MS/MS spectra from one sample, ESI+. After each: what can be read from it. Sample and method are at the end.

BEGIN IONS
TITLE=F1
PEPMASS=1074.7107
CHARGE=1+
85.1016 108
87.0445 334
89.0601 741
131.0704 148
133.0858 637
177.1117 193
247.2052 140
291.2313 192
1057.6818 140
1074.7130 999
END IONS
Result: Fragments with one fitting formula: 133.0858 C6H13O3+, 131.0704 C6H11O3+, 89.0601 C4H9O2+, 87.0445 C4H7O2+, 85.1016 C6H13+. Commonly read as 133.0858 (polyethylene glycol unit), 89.0601 (polyethylene glycol unit), though other structures fit. It comes off at 417 s.

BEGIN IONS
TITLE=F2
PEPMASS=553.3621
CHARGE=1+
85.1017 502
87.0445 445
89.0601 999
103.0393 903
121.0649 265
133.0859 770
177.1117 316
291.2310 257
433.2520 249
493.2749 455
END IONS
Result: Fragments with one fitting formula: 133.0859 C6H13O3+, 121.0649 C8H9O+, 103.0393 C4H7O3+, 89.0601 C4H9O2+, 87.0445 C4H7O2+, 85.1017 C6H13+. Commonly read as 133.0859 (polyethylene glycol unit), 89.0601 (polyethylene glycol unit), though other structures fit. It comes off at 419 s.

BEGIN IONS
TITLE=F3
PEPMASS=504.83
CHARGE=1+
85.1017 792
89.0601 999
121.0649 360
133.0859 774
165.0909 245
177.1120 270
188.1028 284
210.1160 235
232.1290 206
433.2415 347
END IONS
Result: Fragments with one fitting formula: 133.0859 C6H13O3+, 121.0649 C8H9O+, 89.0601 C4H9O2+, 85.1017 C6H13+. Commonly read as 133.0859 (polyethylene glycol unit), 89.0601 (polyethylene glycol unit), though other structures fit. It comes off at 419 s.

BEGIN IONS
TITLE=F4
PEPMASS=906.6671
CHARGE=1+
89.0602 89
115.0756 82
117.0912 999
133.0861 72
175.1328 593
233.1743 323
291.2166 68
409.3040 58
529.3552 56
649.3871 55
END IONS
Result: Fragments with one fitting formula: 133.0861 C6H13O3+, 117.0912 C6H13O2+, 115.0756 C6H11O2+, 89.0602 C4H9O2+. It comes off at 424 s.

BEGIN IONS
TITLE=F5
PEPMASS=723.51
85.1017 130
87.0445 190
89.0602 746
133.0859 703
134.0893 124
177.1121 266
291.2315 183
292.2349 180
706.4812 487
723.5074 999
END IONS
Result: Fragments with one fitting formula: 133.0859 C6H13O3+, 89.0602 C4H9O2+, 87.0445 C4H7O2+, 85.1017 C6H13+. Commonly read as 133.0859 (polyethylene glycol unit), 89.0602 (polyethylene glycol unit), though other structures fit. It comes off at 425 s.

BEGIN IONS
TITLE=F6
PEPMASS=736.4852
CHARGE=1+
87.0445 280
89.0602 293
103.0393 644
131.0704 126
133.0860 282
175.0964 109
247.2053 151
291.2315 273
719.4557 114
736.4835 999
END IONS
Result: Fragments with one fitting formula: 133.0860 C6H13O3+, 131.0704 C6H11O3+, 103.0393 C4H7O3+, 89.0602 C4H9O2+, 87.0445 C4H7O2+. Commonly read as 133.0860 (polyethylene glycol unit), 89.0602 (polyethylene glycol unit), though other structures fit. It comes off at 425 s.

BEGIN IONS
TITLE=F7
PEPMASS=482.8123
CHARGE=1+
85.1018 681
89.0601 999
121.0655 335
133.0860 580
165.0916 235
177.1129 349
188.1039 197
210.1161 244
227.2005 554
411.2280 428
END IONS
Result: Fragments with one fitting formula: 165.0916 C10H13O2+, 133.0860 C6H13O3+, 121.0655 C8H9O+, 89.0601 C4H9O2+, 85.1018 C6H13+. Commonly read as 133.0860 (polyethylene glycol unit), 89.0601 (polyethylene glycol unit), though other structures fit. It comes off at 426 s.

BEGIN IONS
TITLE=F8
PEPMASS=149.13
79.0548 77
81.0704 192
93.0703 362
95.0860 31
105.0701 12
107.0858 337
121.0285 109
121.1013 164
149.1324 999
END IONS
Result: Unassigned. It comes off at 433 s.

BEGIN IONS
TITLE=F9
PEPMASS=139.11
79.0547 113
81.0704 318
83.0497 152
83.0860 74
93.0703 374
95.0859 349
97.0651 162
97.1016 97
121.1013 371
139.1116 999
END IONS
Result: Fragments with one fitting formula: 121.1013 C9H13+, 97.1016 C7H13+, 95.0859 C7H11+, 93.0703 C7H9+, 83.0860 C6H11+, 81.0704 C6H9+, 79.0547 C6H7+. It comes off at 433 s.

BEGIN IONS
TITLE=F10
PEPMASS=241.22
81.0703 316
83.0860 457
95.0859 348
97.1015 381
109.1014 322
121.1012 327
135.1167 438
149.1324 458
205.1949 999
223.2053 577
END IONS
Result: Unassigned. It comes off at 434 s.

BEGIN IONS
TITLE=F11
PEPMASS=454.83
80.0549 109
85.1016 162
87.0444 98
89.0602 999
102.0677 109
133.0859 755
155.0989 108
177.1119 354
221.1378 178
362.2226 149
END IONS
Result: Fragments with one fitting formula: 133.0859 C6H13O3+, 89.0602 C4H9O2+, 87.0444 C4H7O2+, 85.1016 C6H13+. Commonly read as 133.0859 (polyethylene glycol unit), 89.0602 (polyethylene glycol unit), though other structures fit. It comes off at 434 s.

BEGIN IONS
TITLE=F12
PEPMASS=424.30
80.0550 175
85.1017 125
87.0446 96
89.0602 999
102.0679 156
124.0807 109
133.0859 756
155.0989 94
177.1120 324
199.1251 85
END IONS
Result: Fragments with one fitting formula: 133.0859 C6H13O3+, 89.0602 C4H9O2+, 87.0446 C4H7O2+, 85.1017 C6H13+. Commonly read as 133.0859 (polyethylene glycol unit), 89.0602 (polyethylene glycol unit), though other structures fit. It comes off at 434 s.

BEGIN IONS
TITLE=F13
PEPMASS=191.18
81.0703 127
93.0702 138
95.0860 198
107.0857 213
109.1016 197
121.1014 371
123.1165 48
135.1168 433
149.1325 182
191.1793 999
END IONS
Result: Fragments with one fitting formula: 149.1325 C11H17+, 135.1168 C10H15+, 123.1165 C9H15+, 121.1014 C9H13+, 109.1016 C8H13+, 107.0857 C8H11+, 95.0860 C7H11+, 93.0702 C7H9+, 81.0703 C6H9+. It comes off at 435 s.

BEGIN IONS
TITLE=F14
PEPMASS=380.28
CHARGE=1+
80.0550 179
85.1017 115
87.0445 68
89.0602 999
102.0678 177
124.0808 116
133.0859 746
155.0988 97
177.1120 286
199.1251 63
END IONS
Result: Fragments with one fitting formula: 133.0859 C6H13O3+, 89.0602 C4H9O2+, 87.0445 C4H7O2+, 85.1017 C6H13+. Commonly read as 133.0859 (polyethylene glycol unit), 89.0602 (polyethylene glycol unit), though other structures fit. It comes off at 436 s.

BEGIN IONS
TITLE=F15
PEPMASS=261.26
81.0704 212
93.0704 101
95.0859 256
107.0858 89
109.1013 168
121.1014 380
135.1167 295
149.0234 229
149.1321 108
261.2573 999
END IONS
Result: Fragments with one fitting formula: 95.0859 C7H11+, 93.0704 C7H9+, 81.0704 C6H9+. It comes off at 440 s.

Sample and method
Species: Homo sapiens
Mass spectrometer: Q Exactive
Run details: material: feces; method: Q Exactive
Project: AMG SeedGrant
Tags: fecal, American gut, uk gut
